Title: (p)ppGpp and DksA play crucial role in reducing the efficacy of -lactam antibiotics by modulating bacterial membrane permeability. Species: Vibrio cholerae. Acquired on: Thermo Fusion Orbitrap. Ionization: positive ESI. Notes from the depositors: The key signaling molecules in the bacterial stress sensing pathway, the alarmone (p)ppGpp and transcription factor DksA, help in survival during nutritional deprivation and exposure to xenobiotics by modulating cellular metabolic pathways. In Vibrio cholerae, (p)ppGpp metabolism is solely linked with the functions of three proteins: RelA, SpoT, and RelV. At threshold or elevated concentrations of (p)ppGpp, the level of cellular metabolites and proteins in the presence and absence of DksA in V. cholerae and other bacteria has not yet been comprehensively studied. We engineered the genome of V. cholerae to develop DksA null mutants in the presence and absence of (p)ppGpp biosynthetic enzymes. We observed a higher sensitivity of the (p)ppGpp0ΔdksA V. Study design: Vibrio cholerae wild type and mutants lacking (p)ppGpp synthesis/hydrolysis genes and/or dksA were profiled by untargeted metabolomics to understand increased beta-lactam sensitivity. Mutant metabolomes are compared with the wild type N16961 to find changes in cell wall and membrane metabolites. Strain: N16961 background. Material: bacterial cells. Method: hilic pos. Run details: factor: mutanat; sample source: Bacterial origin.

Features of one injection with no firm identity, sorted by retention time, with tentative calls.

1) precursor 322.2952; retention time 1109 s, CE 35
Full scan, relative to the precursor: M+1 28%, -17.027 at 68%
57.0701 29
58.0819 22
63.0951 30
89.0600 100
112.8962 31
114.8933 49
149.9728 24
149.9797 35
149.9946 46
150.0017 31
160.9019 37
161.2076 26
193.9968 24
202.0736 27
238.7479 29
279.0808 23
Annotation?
No annotation.

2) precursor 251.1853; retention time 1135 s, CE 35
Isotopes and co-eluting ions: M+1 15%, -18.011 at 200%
52.9742 5
56.0226 6
57.0337 17 C3H5O+
58.0371 5
59.0495 100 C3H7O+
66.0805 7
68.0537 5
87.0193 5
93.0348 5 C6H5O+
110.8892 5
117.0912 8 C6H13O2+
176.8759 10
218.2770 5
What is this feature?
Best ion formula, uncertain: C12H27O5+. This scan alone may not settle the call. Estimated probability 0.87.
Chance of each structure for C12H26O5 [M+H]+: Tetrapropylene glycol, CC(O)COC(C)COC(C)COC(C)CO (0.34); CC(O)COC(C)COCC(C)OCC(C)O (0.05); none of these (0.61)

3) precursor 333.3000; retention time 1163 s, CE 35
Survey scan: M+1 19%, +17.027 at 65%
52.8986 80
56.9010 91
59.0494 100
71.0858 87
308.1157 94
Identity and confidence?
Best ion formula, uncertain: C19H41O4+. Much of the strong signal is not assigned to this ion.

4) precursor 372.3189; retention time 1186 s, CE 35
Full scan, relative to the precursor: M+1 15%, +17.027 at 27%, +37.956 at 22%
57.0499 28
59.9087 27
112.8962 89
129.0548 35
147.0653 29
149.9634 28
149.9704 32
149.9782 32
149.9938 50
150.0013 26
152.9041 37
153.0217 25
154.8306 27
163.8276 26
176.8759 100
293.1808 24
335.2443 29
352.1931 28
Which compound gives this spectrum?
Ion formula C22H43O4+; adduct and structure open. The selected precursor is its M+1 isotope peak.

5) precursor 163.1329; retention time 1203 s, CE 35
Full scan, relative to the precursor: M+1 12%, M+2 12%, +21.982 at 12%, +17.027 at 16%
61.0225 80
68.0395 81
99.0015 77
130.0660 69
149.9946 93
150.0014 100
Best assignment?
Best ion formula, uncertain: C8H19O3+. Much of the strong signal is not assigned to this ion.
